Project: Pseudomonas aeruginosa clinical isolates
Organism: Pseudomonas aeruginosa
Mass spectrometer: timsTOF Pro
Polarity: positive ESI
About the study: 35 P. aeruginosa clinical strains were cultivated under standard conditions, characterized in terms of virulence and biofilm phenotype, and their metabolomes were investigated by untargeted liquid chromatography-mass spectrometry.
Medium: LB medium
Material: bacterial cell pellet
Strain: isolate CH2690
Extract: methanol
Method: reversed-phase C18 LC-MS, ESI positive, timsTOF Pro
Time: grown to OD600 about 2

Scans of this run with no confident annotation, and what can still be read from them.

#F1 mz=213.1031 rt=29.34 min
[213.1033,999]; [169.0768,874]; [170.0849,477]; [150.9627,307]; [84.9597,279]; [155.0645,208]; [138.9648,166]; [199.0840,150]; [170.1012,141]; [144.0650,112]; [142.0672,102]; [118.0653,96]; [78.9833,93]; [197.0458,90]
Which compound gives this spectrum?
Ion formula C13H13N2O+; adduct and structure open. This scan alone may not settle the call.

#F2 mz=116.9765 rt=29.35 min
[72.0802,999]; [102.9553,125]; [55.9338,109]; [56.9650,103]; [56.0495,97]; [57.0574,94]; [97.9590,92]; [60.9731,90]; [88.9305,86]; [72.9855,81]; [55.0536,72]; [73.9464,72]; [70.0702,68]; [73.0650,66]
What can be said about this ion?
Unassigned.

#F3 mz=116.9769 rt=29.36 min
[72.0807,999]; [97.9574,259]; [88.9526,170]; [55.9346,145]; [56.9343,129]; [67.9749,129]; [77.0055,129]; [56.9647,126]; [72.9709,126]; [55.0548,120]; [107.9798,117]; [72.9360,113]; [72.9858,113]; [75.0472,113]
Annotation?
Unassigned.

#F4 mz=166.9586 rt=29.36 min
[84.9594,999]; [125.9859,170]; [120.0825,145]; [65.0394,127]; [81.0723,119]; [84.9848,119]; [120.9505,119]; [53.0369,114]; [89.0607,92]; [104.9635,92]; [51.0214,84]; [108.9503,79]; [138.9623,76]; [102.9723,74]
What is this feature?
Likely inorganic or metal-containing ion.

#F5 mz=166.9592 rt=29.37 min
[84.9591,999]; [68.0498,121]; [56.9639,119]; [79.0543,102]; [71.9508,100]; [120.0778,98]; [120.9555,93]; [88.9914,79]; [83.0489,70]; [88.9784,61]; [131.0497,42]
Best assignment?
Likely inorganic or metal-containing ion. This scan alone may not settle the call.

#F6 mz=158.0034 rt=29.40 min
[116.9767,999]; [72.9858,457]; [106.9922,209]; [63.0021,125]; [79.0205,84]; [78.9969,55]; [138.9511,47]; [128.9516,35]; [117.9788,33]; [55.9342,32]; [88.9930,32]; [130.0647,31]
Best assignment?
Likely inorganic or metal-containing ion.

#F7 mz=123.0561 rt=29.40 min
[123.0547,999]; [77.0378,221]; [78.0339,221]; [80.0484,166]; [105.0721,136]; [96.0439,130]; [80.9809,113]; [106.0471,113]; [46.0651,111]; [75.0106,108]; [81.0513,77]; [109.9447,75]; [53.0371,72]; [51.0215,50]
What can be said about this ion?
Mass differences fit CH3NO to 78.0339. Fragments with one fitting formula: 78.0339 C5H4N+, 46.0651 C2H8N+.

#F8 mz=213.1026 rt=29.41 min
[169.0768,999] [C11H9N2+ loss of C2H4O]; [213.1024,968] [precursor]; [170.0830,713] [C11H10N2+•]; [84.9602,240]; [171.0865,191]; [166.0524,145] [C11H6N2+•]; [72.0792,141]; [117.0576,138] [C8H7N+•]; [140.0472,129]; [129.0137,114]; [99.0617,111]; [139.1327,108]; [194.9530,95]; [198.0774,95]
Annotation?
C13H13N2O+; most likely C13H12N2O as [M+H]+. No structure assigned.
Structure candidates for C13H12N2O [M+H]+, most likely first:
- Harmine, COc1ccc2c(c1)[nH]c1c(C)nccc12 (28%)
- 6-Methoxyharman, COc1ccc2[nH]c3c(C)nccc3c2c1 (22%)
- 7-methoxy-1-methyl-2H-pyrido[3,4-b]indole, COc1ccc2c3cc[nH]c(C)c-3nc2c1 (19%)
- other (31%)
